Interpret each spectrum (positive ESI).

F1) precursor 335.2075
335.2073	100	precursor
291.2176	23	C16H27N4O+ (CO2 lost)
290.1857	5	C16H24N3O2+ (CH3NO lost)
262.1895	5
218.1290	5	C12H16N3O+
161.0950	6	C9H11N3+•
146.0925	34	C5H12N3O2+
130.0981	6	C5H12N3O+
123.0788	13	C6H9N3+•
84.0807	15	C5H10N+
Which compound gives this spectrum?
C17H27N4O3+; most likely C17H26N4O3 as [M+H]+. No structure assigned. A better scan would help confirm this. Elutes at 119 s.

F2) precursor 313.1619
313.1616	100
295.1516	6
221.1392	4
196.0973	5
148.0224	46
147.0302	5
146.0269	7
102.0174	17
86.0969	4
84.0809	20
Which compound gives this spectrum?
Precursor loses H2O to 295.1516. Fragments with one fitting formula: 86.0969 C5H12N+, 84.0809 C5H10N+. Elutes at 119 s.

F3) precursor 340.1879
340.1858	25	precursor
294.1811	10	C15H24N3O3+ (CH2O2 lost)
224.1099	4
223.1077	100	C11H15N2O3+
180.1021	11	C10H14NO2+
156.0769	4	C6H10N3O2+
123.0554	3
110.0713	4	C5H8N3+
84.0807	10	C5H10N+
70.0657	3
Identity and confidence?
Tentative composition C16H26N3O5+. Elutes at 120 s.

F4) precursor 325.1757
325.1756	100	precursor
307.2086	2
306.2053	9
225.1233	5	C11H17N2O3+
207.1126	50	C11H15N2O2+
189.1015	7	C11H13N2O+
101.0596	11	C5H9O2+
84.0809	2	C5H10N+
83.0492	4	C5H7O+
55.0547	6	C4H7+
Annotation?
Tentative composition C16H25N2O5+. A better scan would help confirm this. Elutes at 120 s.

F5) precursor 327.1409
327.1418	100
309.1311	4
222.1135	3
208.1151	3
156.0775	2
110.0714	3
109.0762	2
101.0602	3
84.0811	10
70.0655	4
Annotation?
Precursor loses H2O to 309.1311. Ranked ion formulas (unconfirmed): C12H19N6O5+, score 0.83. If right, neutral C12H18N6O5, [M+H]+. Under C12H19N6O5+: assigned ions: 309.1311 C12H17N6O4+, 156.0775 C6H10N3O2+, 110.0714 C5H8N3+, 109.0762 C6H9N2+, 101.0602 C5H9O2+, 84.0811 C5H10N+, 70.0655 C4H8N+. Elutes at 121 s.

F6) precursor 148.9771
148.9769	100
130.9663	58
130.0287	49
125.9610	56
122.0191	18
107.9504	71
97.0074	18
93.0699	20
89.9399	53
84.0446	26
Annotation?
Reads as iron adduct ion (FeC2H7NO3+). Elutes at 122 s.

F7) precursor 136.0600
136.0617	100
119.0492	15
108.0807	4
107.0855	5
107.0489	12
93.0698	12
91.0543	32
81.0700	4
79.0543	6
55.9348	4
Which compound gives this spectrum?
Tentative composition C4H10NO4+. Possibly formed in the source. Elutes at 122 s.

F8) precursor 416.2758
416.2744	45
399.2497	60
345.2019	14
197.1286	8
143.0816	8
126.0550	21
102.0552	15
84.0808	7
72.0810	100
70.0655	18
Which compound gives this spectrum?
Precursor loses NH3 to 399.2497. Ranked ion formulas (unconfirmed): C20H38N3O6+, score 0.86. If right, neutral C20H37N3O6, [M+H]+. Under C20H38N3O6+: fragment formulas: 399.2497 C20H35N2O6+, 345.2019 C16H29N2O6+, 197.1286 C10H17N2O2+, 143.0816 C6H11N2O2+, 126.0550 C6H8NO2+, 102.0552 C4H8NO2+, 84.0808 C5H10N+, 72.0810 C4H10N+, 70.0655 C4H8N+. Elutes at 123 s.

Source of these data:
Organism or sample type: Mus musculus
Instrument: Q Exactive
Study design: Fecal metabolomics of male C57BL/6N mice in a sleep deprivation and social defeat stress study, sampled at four time points (surgery, pre-sleep deprivation, post-stress, necropsy). Mice received either MV or BBS treatment, and control groups include ad libitum sleep and home cage animals.
Treatment: BBS (control)
Extract: methanol-water (1:1)
Latitude and longitude as deposited: 42.06 N, 87.67 W
Sleep: ad libitum
Method: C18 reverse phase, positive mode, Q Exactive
Time: surgery
Material: stool
Strain: C57BL/6N
Study: ONR Primary - Stool
MassIVE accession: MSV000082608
